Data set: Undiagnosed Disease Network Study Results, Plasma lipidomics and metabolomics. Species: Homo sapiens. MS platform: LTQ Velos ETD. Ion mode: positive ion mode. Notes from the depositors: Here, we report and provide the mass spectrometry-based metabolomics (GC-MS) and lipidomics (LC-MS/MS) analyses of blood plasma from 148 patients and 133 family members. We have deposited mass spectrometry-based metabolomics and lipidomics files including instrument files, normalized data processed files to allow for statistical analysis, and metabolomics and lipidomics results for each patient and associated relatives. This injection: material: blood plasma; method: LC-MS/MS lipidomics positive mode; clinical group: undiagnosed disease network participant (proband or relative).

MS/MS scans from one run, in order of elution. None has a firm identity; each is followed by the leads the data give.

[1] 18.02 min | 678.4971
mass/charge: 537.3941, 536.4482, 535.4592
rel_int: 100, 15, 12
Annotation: Best ion formula, uncertain: C36H71NO8P+. What was isolated is the M+2 isotope of that ion.

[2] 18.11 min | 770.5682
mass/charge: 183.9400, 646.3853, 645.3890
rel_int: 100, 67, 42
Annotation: Best ion formula, uncertain: C43H81NO8P+. Some main peaks are unassigned, so the spectrum may be mixed.

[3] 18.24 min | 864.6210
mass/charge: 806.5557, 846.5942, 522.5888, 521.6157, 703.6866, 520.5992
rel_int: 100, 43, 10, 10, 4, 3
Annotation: Best ion formula, uncertain: C46H88NO13+. What was isolated is the M+2 isotope of that ion.

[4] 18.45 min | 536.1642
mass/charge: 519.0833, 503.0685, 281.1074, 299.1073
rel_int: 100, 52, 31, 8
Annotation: Likely siloxane background ion. A better scan would help confirm this. Estimated probability 0.93.

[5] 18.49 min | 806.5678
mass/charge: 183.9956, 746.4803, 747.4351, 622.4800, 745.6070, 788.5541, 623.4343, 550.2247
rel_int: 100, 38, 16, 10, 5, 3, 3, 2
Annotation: Composition C46H81NO8P+; not identified further. A better scan would help confirm this.

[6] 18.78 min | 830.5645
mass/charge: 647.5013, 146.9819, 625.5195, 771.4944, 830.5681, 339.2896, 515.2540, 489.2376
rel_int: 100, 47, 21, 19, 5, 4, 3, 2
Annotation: Ion C46H82NNaO8P+, likely [M+Na]+ of C46H82NO8P; structure open. Class: Glycerophospholipids. Estimated probability 0.78.
Assigned peaks: 146.9819: C2H5NaO4P+ | 625.5195: C41H69O4+ | 771.4944: C43H73NaO8P+ | 830.5681: precursor

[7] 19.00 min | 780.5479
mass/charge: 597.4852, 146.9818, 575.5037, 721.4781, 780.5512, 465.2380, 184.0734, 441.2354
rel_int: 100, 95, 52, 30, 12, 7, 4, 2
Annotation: Ion C42H80NNaO8P+, likely [M+Na]+ of C42H80NO8P; structure open. Class: Glycerophospholipids. Estimated probability 0.83.
Assigned peaks: 146.9818: C2H5NaO4P+ | 465.2380: C23H39NaO6P+ | 575.5037: C37H67O4+ | 721.4781: C39H71NaO8P+ | 780.5512: precursor

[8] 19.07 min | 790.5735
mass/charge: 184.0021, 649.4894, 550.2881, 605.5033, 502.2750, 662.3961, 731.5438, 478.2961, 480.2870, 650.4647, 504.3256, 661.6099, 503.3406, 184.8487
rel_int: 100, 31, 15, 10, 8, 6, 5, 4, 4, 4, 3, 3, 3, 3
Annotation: Best ion formula, uncertain: C46H81NO7P+. A better scan would help confirm this. Estimated probability 0.82.
Assigned peaks: 605.5033: C38H70O3P+

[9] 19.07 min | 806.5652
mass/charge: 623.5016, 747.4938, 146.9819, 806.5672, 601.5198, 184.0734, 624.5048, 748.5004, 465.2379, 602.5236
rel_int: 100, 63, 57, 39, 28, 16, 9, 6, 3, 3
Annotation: Best ion formula, uncertain: C44H82NNaO8P+. Class: Glycerophospholipids. Estimated probability 0.74.
Assigned peaks: 146.9819: C2H5NaO4P+ | 601.5198: C39H69O4+ | 747.4938: C41H73NaO8P+ | 806.5672: precursor

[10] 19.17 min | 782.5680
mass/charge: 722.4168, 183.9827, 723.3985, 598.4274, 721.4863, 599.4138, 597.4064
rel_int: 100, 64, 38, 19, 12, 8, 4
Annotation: Best ion formula, uncertain: C44H81NO8P+. A better scan would help confirm this. Some main peaks are unassigned, so the spectrum may be mixed.

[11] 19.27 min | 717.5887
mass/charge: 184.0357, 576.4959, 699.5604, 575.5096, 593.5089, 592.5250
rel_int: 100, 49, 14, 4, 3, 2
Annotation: Best ion formula, uncertain: C40H82N2O6P+. A better scan would help confirm this.

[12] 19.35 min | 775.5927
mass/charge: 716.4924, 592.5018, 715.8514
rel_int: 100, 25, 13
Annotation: Best ion formula, uncertain: C42H84N2O8P+. A better scan would help confirm this. Some main peaks are unassigned, so the spectrum may be mixed.

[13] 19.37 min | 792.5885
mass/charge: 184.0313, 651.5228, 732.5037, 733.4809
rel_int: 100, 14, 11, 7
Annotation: Likely the lipid PC 38:4 (C46H84NO8P, [M+H-H2O]+). Estimated probability 0.72.
Assigned peaks: 651.5228: C42H69NO4+•

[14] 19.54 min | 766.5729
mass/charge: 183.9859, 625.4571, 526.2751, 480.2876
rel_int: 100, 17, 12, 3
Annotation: Best ion formula, uncertain: C44H81NO7P+. A better scan would help confirm this.

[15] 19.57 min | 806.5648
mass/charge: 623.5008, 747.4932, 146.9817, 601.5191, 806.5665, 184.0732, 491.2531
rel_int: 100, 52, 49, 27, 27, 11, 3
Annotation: Likely the lipid PC 36:3 (C44H82NO8P, [M+Na]+). Estimated probability 0.84.
Assigned peaks: 146.9817: C2H5NaO4P+ | 601.5191: C39H69O4+ | 747.4932: C41H73NaO8P+ | 806.5665: precursor

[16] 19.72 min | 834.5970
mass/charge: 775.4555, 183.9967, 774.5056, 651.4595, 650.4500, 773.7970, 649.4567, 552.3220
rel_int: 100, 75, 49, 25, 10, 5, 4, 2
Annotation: Best ion formula, uncertain: C48H85NO8P+. A better scan would help confirm this. Some main peaks are unassigned, so the spectrum may be mixed.

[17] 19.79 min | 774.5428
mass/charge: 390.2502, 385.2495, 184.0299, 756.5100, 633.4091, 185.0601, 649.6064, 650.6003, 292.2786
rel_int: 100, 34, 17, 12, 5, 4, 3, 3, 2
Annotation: Composition C45H77NO7P+; not identified further. A better scan would help confirm this.

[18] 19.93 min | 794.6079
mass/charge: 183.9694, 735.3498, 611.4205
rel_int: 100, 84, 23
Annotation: Best ion formula, uncertain: C46H85NO7P+. A better scan would help confirm this. Some main peaks are unassigned, so the spectrum may be mixed.

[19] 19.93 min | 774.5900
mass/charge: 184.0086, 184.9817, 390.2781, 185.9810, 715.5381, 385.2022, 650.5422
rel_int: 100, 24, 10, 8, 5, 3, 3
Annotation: Best ion formula, uncertain: C43H83NO8P+. What was isolated is the M+2 isotope of that ion.

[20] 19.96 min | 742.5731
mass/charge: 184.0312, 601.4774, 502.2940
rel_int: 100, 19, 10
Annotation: Ion C42H81NO7P+, likely [M+H]+ of C42H80NO7P; structure open. Estimated probability 0.80.
Assigned peaks: 502.2940: C25H45NO7P+

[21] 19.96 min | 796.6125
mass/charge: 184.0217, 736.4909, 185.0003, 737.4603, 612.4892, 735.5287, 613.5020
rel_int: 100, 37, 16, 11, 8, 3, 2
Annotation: Best ion formula, uncertain: C46H85NO7P+. What was isolated is the M+2 isotope of that ion.

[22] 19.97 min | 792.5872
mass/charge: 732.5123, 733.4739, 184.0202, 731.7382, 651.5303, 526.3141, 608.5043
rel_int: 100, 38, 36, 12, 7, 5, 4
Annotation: Best ion formula, uncertain: C46H83NO7P+. A better scan would help confirm this.

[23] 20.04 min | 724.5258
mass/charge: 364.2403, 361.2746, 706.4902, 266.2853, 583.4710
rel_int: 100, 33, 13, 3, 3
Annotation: Best ion formula, uncertain: C41H75NO7P+. Class: Glycerophospholipids. Estimated probability 0.83.
Assigned peaks: 361.2746: C23H37O3+ | 706.4902: C41H71O7P+•

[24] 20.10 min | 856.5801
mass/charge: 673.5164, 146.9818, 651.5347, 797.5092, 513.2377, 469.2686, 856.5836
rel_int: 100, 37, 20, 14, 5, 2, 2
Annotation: Tentatively the lipid PC 40:6 (C48H84NO8P, [M+Na]+). Estimated probability 0.61.
Assigned peaks: 146.9818: C2H5NaO4P+ | 513.2377: C27H39NaO6P+ | 797.5092: C45H75NaO8P+ | 856.5836: precursor

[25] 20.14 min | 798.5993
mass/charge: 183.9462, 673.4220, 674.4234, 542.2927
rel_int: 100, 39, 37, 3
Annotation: Composition C45H85NO8P+; not identified further. A better scan would help confirm this. Some main peaks are unassigned, so the spectrum may be mixed.

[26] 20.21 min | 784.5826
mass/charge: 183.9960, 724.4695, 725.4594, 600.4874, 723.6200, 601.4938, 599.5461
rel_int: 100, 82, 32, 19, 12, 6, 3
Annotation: Best ion formula, uncertain: C44H83NO8P+. A better scan would help confirm this.

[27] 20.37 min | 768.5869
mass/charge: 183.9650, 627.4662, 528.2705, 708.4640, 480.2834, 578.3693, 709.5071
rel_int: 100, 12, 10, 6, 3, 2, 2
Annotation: Best ion formula, uncertain: C44H83NO7P+. Class: Glycerophospholipids. A better scan would help confirm this. Estimated probability 0.88.
Assigned peaks: 183.9650: C2H3NO7P+

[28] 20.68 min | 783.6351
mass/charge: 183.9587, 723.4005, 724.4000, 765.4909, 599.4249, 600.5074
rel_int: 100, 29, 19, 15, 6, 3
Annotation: Composition C45H88N2O6P+; not identified further. A better scan would help confirm this. Some main peaks are unassigned, so the spectrum may be mixed.

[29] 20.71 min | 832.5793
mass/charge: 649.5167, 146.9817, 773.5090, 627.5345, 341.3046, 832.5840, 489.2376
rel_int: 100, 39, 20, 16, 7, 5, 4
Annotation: Tentatively the lipid PC 38:4 (C46H84NO8P, [M+Na]+). Estimated probability 0.50.
Assigned peaks: 146.9817: C2H5NaO4P+ | 341.3046: C21H41O3+ | 773.5090: C43H75NaO8P+ | 832.5840: precursor
